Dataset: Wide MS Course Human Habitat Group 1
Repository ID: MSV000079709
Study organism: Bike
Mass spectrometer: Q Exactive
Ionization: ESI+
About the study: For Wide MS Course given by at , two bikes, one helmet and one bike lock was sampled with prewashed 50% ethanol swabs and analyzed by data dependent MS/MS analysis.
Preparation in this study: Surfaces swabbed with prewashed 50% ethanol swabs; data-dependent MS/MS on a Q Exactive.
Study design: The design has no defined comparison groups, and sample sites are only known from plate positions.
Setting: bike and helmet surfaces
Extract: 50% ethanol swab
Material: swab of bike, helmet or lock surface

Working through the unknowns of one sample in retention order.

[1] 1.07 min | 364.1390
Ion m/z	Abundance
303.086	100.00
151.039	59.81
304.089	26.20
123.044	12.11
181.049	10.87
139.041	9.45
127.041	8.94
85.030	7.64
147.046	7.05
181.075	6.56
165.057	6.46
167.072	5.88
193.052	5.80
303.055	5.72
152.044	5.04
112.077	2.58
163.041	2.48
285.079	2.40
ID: Tentative composition C18H22NO7+.
Fragment ions: 123.044 C7H7O2+ | 151.039 C8H7O3+ | 181.049 C9H9O4+ loss of C9H13NO3 | 303.086 C16H15O6+ loss of C2H7NO

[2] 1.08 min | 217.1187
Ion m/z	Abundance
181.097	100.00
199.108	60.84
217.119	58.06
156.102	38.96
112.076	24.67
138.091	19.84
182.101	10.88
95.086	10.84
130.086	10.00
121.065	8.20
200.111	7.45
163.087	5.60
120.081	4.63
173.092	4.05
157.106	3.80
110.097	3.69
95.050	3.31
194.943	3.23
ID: Mass differences fit H2O to 199.108, 2 H2O to 181.097. Candidate ion formulas, none certain: C9H17N2O4+ (score 0.87, explains 81%). The first would be C9H16N2O4 as [M+H]+. Under C9H17N2O4+: main product ions: 199.108 C9H15N2O3+, 181.097 C9H13N2O2+, 173.092 C7H13N2O3+, 163.087 C9H11N2O+, 156.102 C8H14NO2+, 138.091 C8H12NO+, 130.086 C6H12NO2+, 121.065 C8H9O+, 120.081 C8H10N+, 112.076 C6H10NO+, 95.086 C7H11+. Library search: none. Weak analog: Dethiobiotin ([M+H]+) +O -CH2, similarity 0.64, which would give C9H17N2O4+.

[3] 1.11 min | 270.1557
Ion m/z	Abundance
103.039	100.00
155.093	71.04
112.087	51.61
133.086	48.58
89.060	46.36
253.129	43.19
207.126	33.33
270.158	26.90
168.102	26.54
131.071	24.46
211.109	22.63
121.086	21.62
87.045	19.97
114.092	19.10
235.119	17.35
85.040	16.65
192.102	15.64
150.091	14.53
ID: Tentative composition C11H20N5O3+. Class: Carboxylic acids and derivatives.
Fragment ions: 85.040 C3H5N2O+ loss of C8H15N3O2 | 87.045 C4H7O2+ loss of C7H13N5O | 103.039 C4H7O3+ loss of C7H13N5 | 112.087 C5H10N3+ loss of C6H10N2O3 | 114.092 C6H12NO+ loss of C5H8N4O2 | 131.071 C6H11O3+ loss of C5H9N5 | 150.091 C9H12NO+ loss of C2H8N4O2 | 155.093 C6H11N4O+ loss of C5H9NO2 | 168.102 C9H14NO2+ loss of C2H6N4O | 211.109 C10H15N2O3+ loss of CH5N3 | 235.119 C11H15N4O2+ loss of H2O + NH3 | 253.129 C11H17N4O3+ loss of NH3 | 270.158 precursor
